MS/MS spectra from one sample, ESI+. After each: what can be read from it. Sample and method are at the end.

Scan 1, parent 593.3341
344.173|1000 "C19H24N2O4+•"; 343.166|407 "C19H23N2O4+";
345.177|193; 593.334|188 "precursor";
468.249|96 "C26H34N3O5+"; 469.255|68;
285.160|58 "C17H21N2O2+"; 271.144|27;
86.097|25; 164.071|21
What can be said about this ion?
Likely formula C33H44N4O6 ([M+H]+, ion C33H45N4O6+). (p = 0.74). Retention 3.3 min.
Chance of each structure for C33H44N4O6 [M+H]+: 16% CCC1=C(C)C(Cc2[nH]c(C=C3N=C(CC4NC(=O)C(C)C4CC)C(C)=C3CCC(=O)O)c(CCC(=O)O)c2C)NC1=O (in silico); 84% not listed

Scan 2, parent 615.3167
86.097|1000 "C5H12N+"; 202.084|610 "C10H13NNaO2+";
615.315|336 "precursor"; 70.066|334 "C4H8N+";
120.081|217; 366.154|205;
190.084|199 "C9H13NNaO2+"; 72.081|187 "C4H10N+";
148.073|179 "C7H11NNaO+"; 313.152|174;
325.152|145; 490.232|128;
365.148|122; 315.168|100;
491.238|92; 146.058|91 "C7H9NNaO+";
136.076|89 "C8H10NO+"; 199.180|84 "C11H23N2O+";
367.161|76; 201.124|71 "C9H17N2O3+";
84.081|68 "C5H10N+"; 129.102|65;
104.053|63; 492.244|61;
189.075|61; 84.045|60 "C4H6NO+";
156.078|58 "C9H11NNa+"; 74.060|54 "C3H8NO+"
What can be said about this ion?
Tentatively Urobilinogen, CCC1=C(C)C(Cc2[nH]c(Cc3[nH]c(CC4NC(=O)C(C)=C4CC)c(C)c3CCC(=O)O)c(CCC(=O)O)c2C)NC1=O (C33H44N4O6, [M+Na]+). (p = 0.56). Retention 3.3 min.
Chance of each structure for C33H44N4O6 [M+Na]+: 56% Urobilinogen, CCC1=C(C)C(Cc2[nH]c(Cc3[nH]c(CC4NC(=O)C(C)=C4CC)c(C)c3CCC(=O)O)c(CCC(=O)O)c2C)NC1=O; 9% CCC1=C(C)C(Cc2[nH]c(Cc3[nH]c(CC4NC(=O)C(CC)=C4C)c(C)c3CCC(=O)O)c(CCC(=O)O)c2C)NC1=O; 35% not listed

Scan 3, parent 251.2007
104.107|1000; 81.070|740 "C6H9+";
95.086|715 "C7H11+"; 251.201|638 "precursor";
109.101|395 "C8H13+"; 67.055|323 "C5H7+";
123.117|283 "C9H15+"; 121.101|282 "C9H13+";
59.050|216 "C3H7O+"; 215.180|204 "C16H23+";
200.125|203; 135.117|198 "C10H15+";
107.086|195 "C8H11+"; 93.070|179 "C7H9+";
133.101|171 "C10H13+"; 132.102|169;
233.190|155 "C16H25O+"; 131.086|147 "C10H11+";
159.116|133; 233.153|129;
149.133|128 "C11H17+"; 79.054|83 "C6H7+";
83.086|79 "C6H11+"; 145.101|77;
119.086|75 "C9H11+"; 69.070|74 "C5H9+";
81.034|67 "C5H5O+"; 135.080|64 "C9H11O+"
What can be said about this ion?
Ion formula C16H27O2+; adduct and structure open. (p = 1.00). Retention 3.3 min.

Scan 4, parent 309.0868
309.087|1000 "precursor"; 263.081|868 "C16H11N2O2+";
281.092|415 "C16H13N2O3+"; 264.085|142;
292.227|124; 282.095|68;
81.070|59; 291.196|44;
206.084|43; 109.065|30;
107.086|24; 95.086|23;
121.101|22; 273.186|22;
86.097|21; 93.070|18;
235.087|18; 123.080|18
What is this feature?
Likely Flazin, O=C(O)c1cc2c([nH]c3ccccc32)c(-c2ccc(CO)o2)n1 (C17H12N2O4, [M+H]+). (p = 0.78). Retention 3.3 min.
Chance of each structure for C17H12N2O4 [M+H]+: 78% Flazin, O=C(O)c1cc2c([nH]c3ccccc32)c(-c2ccc(CO)o2)n1; 22% not listed

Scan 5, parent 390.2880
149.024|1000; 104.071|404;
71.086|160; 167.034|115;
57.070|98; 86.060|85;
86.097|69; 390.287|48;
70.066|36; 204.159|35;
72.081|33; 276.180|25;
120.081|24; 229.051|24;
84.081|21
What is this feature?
Small ions: 104.071 C4H10NO2+, 86.097 C5H12N+, 86.060 C4H8NO+, 71.086 C5H11+, 57.070 C4H9+. Retention 3.3 min.

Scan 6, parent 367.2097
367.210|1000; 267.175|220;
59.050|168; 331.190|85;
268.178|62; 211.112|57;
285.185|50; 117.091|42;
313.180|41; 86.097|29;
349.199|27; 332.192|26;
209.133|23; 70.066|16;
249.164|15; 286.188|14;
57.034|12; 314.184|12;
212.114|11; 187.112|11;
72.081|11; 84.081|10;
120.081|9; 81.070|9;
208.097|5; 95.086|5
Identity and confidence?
Neutral losses: H2O to 349.199. Small ions: 117.091 C6H13O2+, 86.097 C5H12N+, 70.066 C4H8N+, 59.050 C3H7O+, 57.034 C3H5O+. Retention 3.3 min.

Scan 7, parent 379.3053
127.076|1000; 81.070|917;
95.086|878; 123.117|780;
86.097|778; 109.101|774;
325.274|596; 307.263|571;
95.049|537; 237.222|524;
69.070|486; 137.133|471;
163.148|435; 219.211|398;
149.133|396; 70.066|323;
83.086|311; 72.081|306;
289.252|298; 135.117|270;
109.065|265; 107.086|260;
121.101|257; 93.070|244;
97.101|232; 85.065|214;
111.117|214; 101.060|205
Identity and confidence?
Neutral losses: 3 H2O to 325.274. Small ions: 163.148 C12H19+, 149.133 C11H17+, 137.133 C10H17+, 135.117 C10H15+, 127.076 C7H11O2+, 123.117 C9H15+, 121.101 C9H13+, 111.117 C8H15+, 109.101 C8H13+, 109.065 C7H9O+, 107.086 C8H11+, 101.060 C5H9O2+, 97.101 C7H13+, 95.086 C7H11+, 95.049 C6H7O+, 93.070 C7H9+, 86.097 C5H12N+, 85.065 C5H9O+, 83.086 C6H11+, 81.070 C6H9+, 72.081 C4H10N+, 70.066 C4H8N+, 69.070 C5H9+. Possible markers: 86.097 (leucine or isoleucine immonium), 70.066 (proline immonium). Retention 3.3 min.

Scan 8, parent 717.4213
86.097|1000 "C5H12N+"; 70.066|703 "C4H8N+";
229.155|702 "C11H21N2O3+"; 199.181|289 "C11H23N2O+";
342.203|253 "C16H28N3O5+"; 120.081|184;
227.176|138 "C12H23N2O2+"; 72.081|135 "C4H10N+";
263.139|95 "C14H19N2O3+"; 230.159|56;
87.100|54; 461.278|49;
136.076|48 "C8H10NO+"; 183.149|48 "C10H19N2O+";
129.102|40; 235.108|39;
376.227|38; 84.045|36;
69.070|33; 84.081|32;
159.092|31; 343.206|30;
200.184|30; 229.118|29;
110.071|29; 201.124|28;
188.144|27; 101.071|26
Which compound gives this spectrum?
Likely formula C36H56N6O9 ([M+H]+, ion C36H57N6O9+). (p = 0.80). Retention 3.3 min.

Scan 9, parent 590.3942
86.097|1000 "C5H12N+"; 213.160|850 "C11H21N2O2+";
120.081|674; 185.165|610 "C10H21N2O+";
72.081|535 "C4H10N+"; 343.166|355 "C19H23N2O4+";
70.066|307 "C4H8N+"; 219.150|292 "C13H19N2O+";
247.144|264 "C14H19N2O2+"; 279.170|253 "C15H23N2O3+";
312.228|196 "C16H30N3O3+"; 214.164|104;
84.081|90 "C5H10N+"; 186.169|68;
87.100|67; 121.084|64;
136.076|57 "C8H10NO+"; 378.239|55 "C20H32N3O4+";
233.165|53 "C14H21N2O+"; 132.102|52 "C6H14NO2+";
159.092|51 "C10H11N2+"; 129.102|49;
267.207|48 "C15H27N2O2+"; 229.155|47 "C11H21N2O3+";
84.045|46 "C4H6NO+"; 104.053|44;
110.072|42 "C5H8N3+"; 590.391|41 "precursor"
What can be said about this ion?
Ion formula probably C31H52N5O6+. This scan alone may not settle the call. (p = 0.73). Retention 3.3 min.

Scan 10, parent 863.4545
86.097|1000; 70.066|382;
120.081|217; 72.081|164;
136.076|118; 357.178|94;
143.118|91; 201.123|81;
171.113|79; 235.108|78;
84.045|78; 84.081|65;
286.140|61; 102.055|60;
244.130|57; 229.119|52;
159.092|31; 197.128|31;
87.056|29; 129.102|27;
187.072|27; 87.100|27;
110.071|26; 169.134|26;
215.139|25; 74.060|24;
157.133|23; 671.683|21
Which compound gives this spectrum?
Small ions: 143.118 C7H15N2O+, 136.076 C8H10NO+, 102.055 C4H8NO2+, 86.097 C5H12N+, 84.081 C5H10N+, 84.045 C4H6NO+, 72.081 C4H10N+, 70.066 C4H8N+. Possible markers: 86.097 (leucine or isoleucine immonium), 70.066 (proline immonium). Retention 3.3 min.

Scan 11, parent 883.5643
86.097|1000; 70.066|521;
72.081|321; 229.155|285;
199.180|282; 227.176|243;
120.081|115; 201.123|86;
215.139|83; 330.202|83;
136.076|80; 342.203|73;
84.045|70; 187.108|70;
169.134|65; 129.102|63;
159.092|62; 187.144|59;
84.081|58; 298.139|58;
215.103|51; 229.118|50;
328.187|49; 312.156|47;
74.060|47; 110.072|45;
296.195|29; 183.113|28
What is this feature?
Small ions: 169.134 C9H17N2O+, 159.092 C10H11N2+, 136.076 C8H10NO+, 86.097 C5H12N+, 84.081 C5H10N+, 84.045 C4H6NO+, 72.081 C4H10N+, 70.066 C4H8N+. Possible markers: 86.097 (leucine or isoleucine immonium), 70.066 (proline immonium). Retention 3.4 min.

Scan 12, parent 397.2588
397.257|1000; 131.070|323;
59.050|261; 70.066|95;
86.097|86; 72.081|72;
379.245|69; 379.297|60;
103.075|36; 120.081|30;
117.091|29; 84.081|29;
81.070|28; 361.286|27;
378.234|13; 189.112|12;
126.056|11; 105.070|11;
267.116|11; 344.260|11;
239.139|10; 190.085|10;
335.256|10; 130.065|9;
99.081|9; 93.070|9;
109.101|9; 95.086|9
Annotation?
Small ions: 131.070 C6H11O3+, 86.097 C5H12N+, 84.081 C5H10N+, 81.070 C6H9+, 72.081 C4H10N+, 70.066 C4H8N+, 59.050 C3H7O+. Possible markers: 86.097 (leucine or isoleucine immonium), 70.066 (proline immonium). Retention 3.4 min.

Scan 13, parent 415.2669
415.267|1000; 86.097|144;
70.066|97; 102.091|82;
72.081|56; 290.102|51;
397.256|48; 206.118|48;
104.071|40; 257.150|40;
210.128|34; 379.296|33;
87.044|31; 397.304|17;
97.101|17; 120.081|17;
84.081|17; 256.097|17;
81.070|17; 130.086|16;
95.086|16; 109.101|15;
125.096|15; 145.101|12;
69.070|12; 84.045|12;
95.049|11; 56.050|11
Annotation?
Neutral losses: H2O to 397.256. Small ions: 145.101 C11H13+, 125.096 C8H13O+, 109.101 C8H13+, 104.071 C4H10NO2+, 97.101 C7H13+, 95.086 C7H11+, 87.044 C4H7O2+, 86.097 C5H12N+, 84.081 C5H10N+, 84.045 C4H6NO+, 81.070 C6H9+, 72.081 C4H10N+, 70.066 C4H8N+, 69.070 C5H9+, 56.050 C3H6N+. Possible markers: 86.097 (leucine or isoleucine immonium), 70.066 (proline immonium). Retention 3.4 min.

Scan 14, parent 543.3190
86.097|1000 "C5H12N+"; 70.065|587 "C4H8N+";
120.081|391; 543.312|355 "precursor";
72.081|344 "C4H10N+"; 84.081|143 "C5H10N+";
229.155|116 "C11H21N2O3+"; 180.102|102 "C10H14NO2+";
159.092|97 "C10H11N2+"; 136.076|91 "C8H10NO+";
132.103|73 "C6H14NO2+"; 116.071|58 "C5H10NO2+";
110.071|45 "C5H8N3+"; 102.055|44 "C4H8NO2+";
87.100|43; 104.053|41;
84.045|41 "C4H6NO+"; 140.068|37;
101.071|37; 146.118|35;
56.050|34; 129.102|33;
159.077|32; 318.180|32;
69.070|32; 201.124|31;
121.100|30; 361.829|29
What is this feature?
Ion formula probably C29H43N4O6+. Another ion of the same compound would help confirm this. (p = 0.69). Retention 3.4 min.

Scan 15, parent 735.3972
120.081|1000; 86.097|778 "C5H12N+";
201.123|455 "C9H17N2O3+"; 70.066|325 "C4H8N+";
229.118|289 "C10H17N2O4+"; 72.081|276 "C4H10N+";
277.118|219 "C14H17N2O4+"; 136.076|137 "C8H10NO+";
159.092|88 "C10H11N2+"; 84.081|82 "C5H10N+";
215.140|82 "C10H19N2O3+"; 118.086|76 "C5H12NO2+";
84.045|76 "C4H6NO+"; 129.102|75;
249.123|75 "C13H17N2O3+"; 376.187|74 "C19H26N3O5+";
121.084|74; 102.055|72 "C4H8NO2+";
199.180|69 "C11H23N2O+"; 505.230|63 "C24H33N4O8+";
110.071|58 "C5H8N3+"; 231.170|57 "C11H23N2O3+";
197.129|56 "C10H17N2O2+"; 183.150|52 "C10H19N2O+";
104.053|51; 227.176|47 "C12H23N2O2+";
87.100|46; 390.204|46
Annotation?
Likely formula C35H54N6O11 ([M+H]+, ion C35H55N6O11+). This scan alone may not settle the call. (p = 0.77). Retention 3.4 min.

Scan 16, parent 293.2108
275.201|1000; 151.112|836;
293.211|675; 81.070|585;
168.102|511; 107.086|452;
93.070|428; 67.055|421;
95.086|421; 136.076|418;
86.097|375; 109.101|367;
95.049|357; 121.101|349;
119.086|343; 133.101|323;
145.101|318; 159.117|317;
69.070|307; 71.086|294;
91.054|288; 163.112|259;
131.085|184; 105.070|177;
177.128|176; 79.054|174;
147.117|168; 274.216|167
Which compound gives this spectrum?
Neutral losses: H2O to 275.201. Small ions: 159.117 C12H15+, 151.112 C10H15O+, 147.117 C11H15+, 145.101 C11H13+, 133.101 C10H13+, 131.085 C10H11+, 121.101 C9H13+, 119.086 C9H11+, 109.101 C8H13+, 107.086 C8H11+, 105.070 C8H9+, 95.086 C7H11+, 93.070 C7H9+, 91.054 C7H7+, 86.097 C5H12N+, 81.070 C6H9+, 79.054 C6H7+, 71.086 C5H11+, 69.070 C5H9+, 67.055 C5H7+. Possible markers: 91.054 (benzyl or tropylium), 86.097 (leucine or isoleucine immonium). Retention 3.4 min.

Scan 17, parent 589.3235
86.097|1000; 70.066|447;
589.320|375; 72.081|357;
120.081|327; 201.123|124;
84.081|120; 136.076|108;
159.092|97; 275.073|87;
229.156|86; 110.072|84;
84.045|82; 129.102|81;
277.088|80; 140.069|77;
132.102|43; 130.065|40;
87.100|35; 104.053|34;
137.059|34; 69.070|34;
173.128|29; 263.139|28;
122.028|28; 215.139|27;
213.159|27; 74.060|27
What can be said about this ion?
Small ions: 159.092 C10H11N2+, 136.076 C8H10NO+, 86.097 C5H12N+, 84.081 C5H10N+, 84.045 C4H6NO+, 72.081 C4H10N+, 70.066 C4H8N+. Possible markers: 86.097 (leucine or isoleucine immonium), 70.066 (proline immonium). Retention 3.4 min.

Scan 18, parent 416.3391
416.337|1000 "precursor"; 102.091|301 "C5H12NO+";
104.071|67 "C4H10NO2+"; 86.097|66 "C5H12N+";
71.086|55 "C5H11+"; 72.081|55 "C4H10N+";
60.081|50 "C3H10N+"; 70.065|46 "C4H8N+";
104.107|46 "C5H14NO+"; 86.060|45 "C4H8NO+";
99.081|42 "C6H11O+"; 125.096|39 "C8H13O+";
97.102|37 "C7H13+"; 397.260|35;
87.044|33 "C4H7O2+"; 257.187|33;
81.070|31 "C6H9+"; 120.081|29;
292.117|29; 69.070|25 "C5H9+";
67.055|25 "C5H7+"; 363.302|24;
55.055|23 "C4H7+"; 399.326|22;
95.085|22 "C7H11+"; 206.118|20 "C12H16NO2+";
107.085|19 "C8H11+"; 109.101|18 "C8H13+"
Best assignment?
Ion formula probably C23H46NO5+. This scan alone may not settle the call. (p = 0.66). Retention 3.4 min.

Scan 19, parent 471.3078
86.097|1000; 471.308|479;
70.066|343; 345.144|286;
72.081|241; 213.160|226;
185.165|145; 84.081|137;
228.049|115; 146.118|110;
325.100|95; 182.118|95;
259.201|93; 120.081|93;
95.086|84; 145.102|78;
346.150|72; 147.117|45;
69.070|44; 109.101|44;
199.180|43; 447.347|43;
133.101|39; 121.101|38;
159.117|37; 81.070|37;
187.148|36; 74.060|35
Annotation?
Small ions: 145.102 C11H13+, 95.086 C7H11+, 86.097 C5H12N+, 84.081 C5H10N+, 72.081 C4H10N+, 70.066 C4H8N+. Possible markers: 86.097 (leucine or isoleucine immonium), 70.066 (proline immonium). Formula candidates: C24H43N2O7+ 0.32. Retention 3.4 min.

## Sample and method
Sample origin: Mus musculus
Acquired on: Q Exactive
Study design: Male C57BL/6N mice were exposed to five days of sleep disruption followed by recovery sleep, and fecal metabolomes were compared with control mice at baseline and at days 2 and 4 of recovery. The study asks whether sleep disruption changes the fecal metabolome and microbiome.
Method: C18 UHPLC, Q Exactive, positive mode
Strain: C57BL/6N
Material: feces
Project: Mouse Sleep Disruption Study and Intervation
Tags: Sleep Disruption
